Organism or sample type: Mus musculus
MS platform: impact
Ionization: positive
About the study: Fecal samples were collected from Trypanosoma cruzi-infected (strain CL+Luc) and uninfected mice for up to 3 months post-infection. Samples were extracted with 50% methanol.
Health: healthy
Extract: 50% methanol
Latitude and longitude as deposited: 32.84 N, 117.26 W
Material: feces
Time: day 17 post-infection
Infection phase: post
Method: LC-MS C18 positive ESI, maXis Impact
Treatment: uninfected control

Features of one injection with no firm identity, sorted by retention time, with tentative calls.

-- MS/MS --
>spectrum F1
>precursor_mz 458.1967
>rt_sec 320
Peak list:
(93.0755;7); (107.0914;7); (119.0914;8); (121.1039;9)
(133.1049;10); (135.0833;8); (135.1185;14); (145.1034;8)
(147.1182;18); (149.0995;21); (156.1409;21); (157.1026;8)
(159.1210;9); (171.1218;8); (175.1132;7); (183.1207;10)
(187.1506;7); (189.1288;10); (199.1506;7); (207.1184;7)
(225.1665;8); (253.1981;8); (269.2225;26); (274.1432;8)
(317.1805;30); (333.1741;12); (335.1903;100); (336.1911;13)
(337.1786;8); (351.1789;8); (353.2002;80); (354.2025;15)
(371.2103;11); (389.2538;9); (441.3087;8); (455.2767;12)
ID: By mass alone: 157.1026 C12H13+, 147.1182 C11H15+, 135.1185 C10H15+.

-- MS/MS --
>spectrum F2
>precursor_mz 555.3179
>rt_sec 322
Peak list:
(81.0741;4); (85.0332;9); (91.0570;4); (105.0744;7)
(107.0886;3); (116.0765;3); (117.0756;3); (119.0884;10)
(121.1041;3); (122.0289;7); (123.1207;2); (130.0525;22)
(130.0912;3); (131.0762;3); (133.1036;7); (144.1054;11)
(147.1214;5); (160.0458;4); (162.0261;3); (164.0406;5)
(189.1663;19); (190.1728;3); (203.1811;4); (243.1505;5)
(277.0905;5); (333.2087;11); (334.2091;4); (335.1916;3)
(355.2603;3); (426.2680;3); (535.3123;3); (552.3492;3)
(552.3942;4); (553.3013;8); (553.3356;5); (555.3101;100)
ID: Losses from the precursor: HF to 535.3123.

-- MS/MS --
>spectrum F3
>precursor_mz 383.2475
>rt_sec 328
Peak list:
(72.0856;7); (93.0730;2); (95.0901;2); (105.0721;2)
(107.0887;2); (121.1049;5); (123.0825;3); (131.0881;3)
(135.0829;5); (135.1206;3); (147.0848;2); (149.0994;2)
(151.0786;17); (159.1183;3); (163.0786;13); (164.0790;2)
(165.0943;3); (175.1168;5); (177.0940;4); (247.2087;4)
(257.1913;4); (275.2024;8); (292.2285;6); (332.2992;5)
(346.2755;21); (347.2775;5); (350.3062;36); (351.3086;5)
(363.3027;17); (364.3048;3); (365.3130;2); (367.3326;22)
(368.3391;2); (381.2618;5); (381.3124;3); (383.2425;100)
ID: Best ion formula, uncertain: C21H35O6+. The call may need more than this one scan. Much of the strong signal is not assigned to this ion.

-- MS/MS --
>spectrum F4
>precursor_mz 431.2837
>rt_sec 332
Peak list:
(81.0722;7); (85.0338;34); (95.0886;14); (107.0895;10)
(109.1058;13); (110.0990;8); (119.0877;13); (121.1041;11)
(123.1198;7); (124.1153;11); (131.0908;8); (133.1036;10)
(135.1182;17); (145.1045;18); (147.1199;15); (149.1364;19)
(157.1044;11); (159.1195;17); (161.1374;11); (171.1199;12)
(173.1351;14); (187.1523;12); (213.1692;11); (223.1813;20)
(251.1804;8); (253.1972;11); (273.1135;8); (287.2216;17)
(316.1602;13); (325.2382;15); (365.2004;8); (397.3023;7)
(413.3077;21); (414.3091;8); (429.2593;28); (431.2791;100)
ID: By mass alone: 135.1182 C10H15+.

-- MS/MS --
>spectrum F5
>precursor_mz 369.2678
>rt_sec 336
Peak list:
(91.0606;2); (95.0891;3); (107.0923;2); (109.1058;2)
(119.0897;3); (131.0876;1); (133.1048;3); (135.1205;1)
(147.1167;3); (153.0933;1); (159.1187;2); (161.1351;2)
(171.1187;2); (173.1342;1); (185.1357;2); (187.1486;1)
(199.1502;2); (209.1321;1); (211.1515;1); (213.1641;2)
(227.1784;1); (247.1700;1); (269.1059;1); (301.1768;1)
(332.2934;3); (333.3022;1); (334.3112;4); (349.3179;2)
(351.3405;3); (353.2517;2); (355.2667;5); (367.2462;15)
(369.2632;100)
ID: Best ion formula, uncertain: C21H37O5+. This scan alone may not settle the call.

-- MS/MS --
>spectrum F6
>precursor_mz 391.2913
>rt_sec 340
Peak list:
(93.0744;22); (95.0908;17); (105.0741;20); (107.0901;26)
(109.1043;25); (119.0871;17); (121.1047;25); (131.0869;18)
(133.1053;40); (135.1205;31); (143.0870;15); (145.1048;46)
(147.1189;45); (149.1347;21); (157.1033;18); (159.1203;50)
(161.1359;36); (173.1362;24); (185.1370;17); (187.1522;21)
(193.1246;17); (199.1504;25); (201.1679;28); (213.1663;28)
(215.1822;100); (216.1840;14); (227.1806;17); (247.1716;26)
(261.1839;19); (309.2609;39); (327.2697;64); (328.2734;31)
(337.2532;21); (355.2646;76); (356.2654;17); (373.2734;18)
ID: By mass alone: 149.1347 C11H17+, 143.0870 C11H11+, 131.0869 C10H11+, 119.0871 C9H11+.

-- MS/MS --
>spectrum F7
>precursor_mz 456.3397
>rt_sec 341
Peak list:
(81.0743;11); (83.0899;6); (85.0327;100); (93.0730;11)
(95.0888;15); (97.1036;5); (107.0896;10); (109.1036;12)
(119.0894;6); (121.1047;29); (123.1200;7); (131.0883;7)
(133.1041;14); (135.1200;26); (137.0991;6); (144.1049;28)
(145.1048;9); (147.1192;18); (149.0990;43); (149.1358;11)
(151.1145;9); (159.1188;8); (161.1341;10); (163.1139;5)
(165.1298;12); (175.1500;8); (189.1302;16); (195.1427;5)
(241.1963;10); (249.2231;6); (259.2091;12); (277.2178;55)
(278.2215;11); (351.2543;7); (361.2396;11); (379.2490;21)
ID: Best ion formula, uncertain: C25H46NO6+.

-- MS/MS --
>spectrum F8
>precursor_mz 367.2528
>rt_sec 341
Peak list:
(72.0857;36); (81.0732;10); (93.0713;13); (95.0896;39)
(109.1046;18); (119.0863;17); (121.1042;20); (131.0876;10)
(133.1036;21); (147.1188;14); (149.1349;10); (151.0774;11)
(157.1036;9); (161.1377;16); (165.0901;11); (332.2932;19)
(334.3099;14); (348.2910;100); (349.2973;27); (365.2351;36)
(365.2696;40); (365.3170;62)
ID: By mass alone: 149.1349 C11H17+, 147.1188 C11H15+, 119.0863 C9H11+, 93.0713 C7H9+.

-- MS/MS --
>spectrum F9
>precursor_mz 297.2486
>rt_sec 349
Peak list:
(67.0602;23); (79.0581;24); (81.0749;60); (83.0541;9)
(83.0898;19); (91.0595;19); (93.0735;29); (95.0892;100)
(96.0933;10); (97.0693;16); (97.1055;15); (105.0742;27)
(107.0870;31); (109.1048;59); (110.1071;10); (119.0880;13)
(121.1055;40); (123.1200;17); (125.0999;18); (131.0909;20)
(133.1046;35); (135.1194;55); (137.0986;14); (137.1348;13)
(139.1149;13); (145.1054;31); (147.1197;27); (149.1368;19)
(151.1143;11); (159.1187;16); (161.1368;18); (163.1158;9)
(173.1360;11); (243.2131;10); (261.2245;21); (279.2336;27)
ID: Unknown.

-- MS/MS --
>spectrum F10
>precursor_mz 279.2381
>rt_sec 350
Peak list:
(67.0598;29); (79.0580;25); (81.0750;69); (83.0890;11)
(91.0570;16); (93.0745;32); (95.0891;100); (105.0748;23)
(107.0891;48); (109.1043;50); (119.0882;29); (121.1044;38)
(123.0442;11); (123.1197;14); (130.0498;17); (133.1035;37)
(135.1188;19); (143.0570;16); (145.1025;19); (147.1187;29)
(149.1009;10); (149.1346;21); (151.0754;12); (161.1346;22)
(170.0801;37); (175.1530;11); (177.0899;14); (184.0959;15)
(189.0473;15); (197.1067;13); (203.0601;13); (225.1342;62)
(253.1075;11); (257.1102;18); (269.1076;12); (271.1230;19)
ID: Not annotated.

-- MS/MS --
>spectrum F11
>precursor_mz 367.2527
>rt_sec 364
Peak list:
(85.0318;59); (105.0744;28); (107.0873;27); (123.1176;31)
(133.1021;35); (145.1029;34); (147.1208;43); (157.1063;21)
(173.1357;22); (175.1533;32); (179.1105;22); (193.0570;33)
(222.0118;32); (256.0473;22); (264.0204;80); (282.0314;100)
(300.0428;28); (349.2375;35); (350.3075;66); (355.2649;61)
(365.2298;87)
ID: Best ion formula, uncertain: C21H35O5+. This scan alone may not settle the call.

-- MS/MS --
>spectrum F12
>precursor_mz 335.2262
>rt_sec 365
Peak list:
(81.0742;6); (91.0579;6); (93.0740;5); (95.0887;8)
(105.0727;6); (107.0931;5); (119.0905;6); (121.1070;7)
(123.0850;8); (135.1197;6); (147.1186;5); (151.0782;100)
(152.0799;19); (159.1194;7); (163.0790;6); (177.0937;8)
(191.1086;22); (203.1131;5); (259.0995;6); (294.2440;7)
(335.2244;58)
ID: By mass alone: 147.1186 C11H15+. Ranked ion formulas (unconfirmed): C17H35O4S+ 0.13.

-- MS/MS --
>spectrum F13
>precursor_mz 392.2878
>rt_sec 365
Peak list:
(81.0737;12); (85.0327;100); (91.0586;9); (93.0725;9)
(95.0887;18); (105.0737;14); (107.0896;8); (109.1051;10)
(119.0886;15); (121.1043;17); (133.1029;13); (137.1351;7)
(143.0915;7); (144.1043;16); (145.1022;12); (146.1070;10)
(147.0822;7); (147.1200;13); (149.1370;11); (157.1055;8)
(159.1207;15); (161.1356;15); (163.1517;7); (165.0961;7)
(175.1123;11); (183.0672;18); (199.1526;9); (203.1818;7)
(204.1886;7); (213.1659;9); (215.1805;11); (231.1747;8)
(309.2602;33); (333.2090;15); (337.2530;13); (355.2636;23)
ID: Best ion formula, uncertain: C24H39O4+. The selected precursor is its M+1 isotope peak.

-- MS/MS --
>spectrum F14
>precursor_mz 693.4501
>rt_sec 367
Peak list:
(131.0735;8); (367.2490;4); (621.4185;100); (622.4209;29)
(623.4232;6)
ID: Best ion formula, uncertain: C33H66NaO13+. This ion alone may not settle the call.
Annotated peaks: 621.4185 C30H62NaO11+

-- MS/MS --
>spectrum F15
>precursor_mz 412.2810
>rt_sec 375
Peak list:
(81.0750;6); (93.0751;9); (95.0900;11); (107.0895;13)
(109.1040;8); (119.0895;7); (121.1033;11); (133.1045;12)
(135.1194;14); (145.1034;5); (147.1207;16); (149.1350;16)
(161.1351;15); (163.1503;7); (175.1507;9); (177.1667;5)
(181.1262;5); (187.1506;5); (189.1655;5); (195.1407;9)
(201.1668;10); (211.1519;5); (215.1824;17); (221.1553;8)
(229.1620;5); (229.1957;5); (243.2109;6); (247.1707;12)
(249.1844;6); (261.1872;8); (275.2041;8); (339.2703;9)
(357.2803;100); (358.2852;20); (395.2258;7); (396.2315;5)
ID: By mass alone: 163.1503 C12H19+, 121.1033 C9H13+.

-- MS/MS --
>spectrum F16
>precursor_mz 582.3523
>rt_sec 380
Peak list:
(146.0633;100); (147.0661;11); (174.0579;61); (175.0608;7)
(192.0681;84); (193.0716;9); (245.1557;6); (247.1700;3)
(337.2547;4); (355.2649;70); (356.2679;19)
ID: Best ion formula, uncertain: C30H50N3O6S+. The selected precursor is its M+2 isotope peak.
